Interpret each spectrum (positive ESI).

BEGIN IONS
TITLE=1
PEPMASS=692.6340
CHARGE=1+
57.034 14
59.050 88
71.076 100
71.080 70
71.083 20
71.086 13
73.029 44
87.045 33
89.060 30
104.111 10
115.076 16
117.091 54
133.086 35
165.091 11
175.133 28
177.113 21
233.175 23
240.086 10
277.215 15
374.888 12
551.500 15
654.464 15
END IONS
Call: Tentative composition C47H82NO2+. This scan alone may not settle the call. Eluted at 1537 s. CE 20.

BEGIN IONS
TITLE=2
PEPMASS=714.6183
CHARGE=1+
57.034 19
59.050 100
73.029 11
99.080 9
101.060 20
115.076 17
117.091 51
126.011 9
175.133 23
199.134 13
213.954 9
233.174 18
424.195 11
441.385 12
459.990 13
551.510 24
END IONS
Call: Tentative composition C47H81NNaO2+. Another ion of the same compound would help confirm this. Eluted at 1536 s. CE 20.
Peak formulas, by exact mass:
m/z 117.091 C6H13O2+
m/z 115.076 C6H11O2+
m/z 101.060 C5H9O2+
m/z 99.080 C6H11O+
m/z 73.029 C3H5O2+
m/z 59.050 C3H7O+
m/z 57.034 C3H5O+

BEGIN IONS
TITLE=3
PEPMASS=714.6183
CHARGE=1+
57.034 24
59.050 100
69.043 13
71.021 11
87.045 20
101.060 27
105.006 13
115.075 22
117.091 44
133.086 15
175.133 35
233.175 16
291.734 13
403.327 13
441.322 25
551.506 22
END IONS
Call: Tentative composition C47H81NNaO2+. Another ion of the same compound would help confirm this. Eluted at 1543 s. CE 20.
Peak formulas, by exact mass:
m/z 117.091 C6H13O2+
m/z 115.075 C6H11O2+
m/z 101.060 C5H9O2+
m/z 87.045 C4H7O2+
m/z 59.050 C3H7O+
m/z 57.034 C3H5O+

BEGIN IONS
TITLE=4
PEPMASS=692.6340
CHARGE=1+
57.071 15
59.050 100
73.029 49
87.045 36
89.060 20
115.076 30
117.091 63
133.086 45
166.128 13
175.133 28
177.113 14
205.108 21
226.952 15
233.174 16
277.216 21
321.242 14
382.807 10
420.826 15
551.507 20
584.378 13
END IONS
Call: Tentative composition C47H82NO2+. Eluted at 1539 s. CE 20.
Peak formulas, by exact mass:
m/z 277.216 C18H29O2+
m/z 117.091 C6H13O2+
m/z 115.076 C6H11O2+
m/z 87.045 C4H7O2+
m/z 73.029 C3H5O2+
m/z 59.050 C3H7O+
m/z 57.071 C4H9+

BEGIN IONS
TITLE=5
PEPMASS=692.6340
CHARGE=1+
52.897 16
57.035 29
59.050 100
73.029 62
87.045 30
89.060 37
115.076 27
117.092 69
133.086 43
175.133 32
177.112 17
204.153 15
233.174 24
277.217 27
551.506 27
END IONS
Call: Tentative composition C47H82NO2+. Eluted at 1542 s. CE 20.
Peak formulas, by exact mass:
m/z 277.217 C18H29O2+
m/z 117.092 C6H13O2+
m/z 115.076 C6H11O2+
m/z 87.045 C4H7O2+
m/z 73.029 C3H5O2+
m/z 59.050 C3H7O+
m/z 57.035 C3H5O+

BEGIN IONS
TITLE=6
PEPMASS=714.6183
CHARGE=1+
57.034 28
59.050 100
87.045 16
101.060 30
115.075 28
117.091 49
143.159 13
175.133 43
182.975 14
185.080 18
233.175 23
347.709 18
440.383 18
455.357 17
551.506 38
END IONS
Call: Tentative composition C47H81NNaO2+. Another ion of the same compound would help confirm this. Eluted at 1538 s. CE 20.
Peak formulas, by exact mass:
m/z 440.383 C28H51NNaO+
m/z 117.091 C6H13O2+
m/z 115.075 C6H11O2+
m/z 101.060 C5H9O2+
m/z 87.045 C4H7O2+
m/z 59.050 C3H7O+
m/z 57.034 C3H5O+

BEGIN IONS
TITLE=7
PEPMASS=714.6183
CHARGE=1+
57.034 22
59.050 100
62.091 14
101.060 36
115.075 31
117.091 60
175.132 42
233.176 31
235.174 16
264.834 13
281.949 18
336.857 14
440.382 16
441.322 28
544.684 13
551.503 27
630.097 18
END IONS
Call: Tentative composition C47H81NNaO2+. Another ion of the same compound would help confirm this. Eluted at 1539 s. CE 20.
Peak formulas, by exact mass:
m/z 440.382 C28H51NNaO+
m/z 117.091 C6H13O2+
m/z 115.075 C6H11O2+
m/z 101.060 C5H9O2+
m/z 59.050 C3H7O+
m/z 57.034 C3H5O+

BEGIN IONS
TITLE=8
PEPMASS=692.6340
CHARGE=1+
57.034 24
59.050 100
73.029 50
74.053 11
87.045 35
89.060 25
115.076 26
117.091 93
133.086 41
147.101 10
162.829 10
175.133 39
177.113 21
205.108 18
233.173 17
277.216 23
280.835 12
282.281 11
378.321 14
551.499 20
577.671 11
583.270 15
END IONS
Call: Tentative composition C47H82NO2+. Eluted at 1540 s. CE 20.
Peak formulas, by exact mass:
m/z 282.281 C18H36NO+
m/z 277.216 C18H29O2+
m/z 117.091 C6H13O2+
m/z 115.076 C6H11O2+
m/z 87.045 C4H7O2+
m/z 73.029 C3H5O2+
m/z 59.050 C3H7O+
m/z 57.034 C3H5O+
Ranked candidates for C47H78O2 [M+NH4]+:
CCCCCC=CCC=CCC=CCCCCC(=O)OC1CCC2(C)C(=CCC3C2CCC2(C)C(C(C)CCC(CC)C(C)C)CCC32)C1 (0.06)
CCCCCC=CCC=CCC=CCC=CCCCC(=O)OC1CCC2(C)C(CCC3C2CCC2(C)C(C(C)CCCC(C)C)CCC32)C1 (0.05)
none of these (0.89)

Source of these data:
Organism: Homo sapiens
Mass spectrometer: Thermo Q Exactive Plus Orbitrap
Sample: clinical group: obese; material: adipose tissue; depot location: Visceral
Study: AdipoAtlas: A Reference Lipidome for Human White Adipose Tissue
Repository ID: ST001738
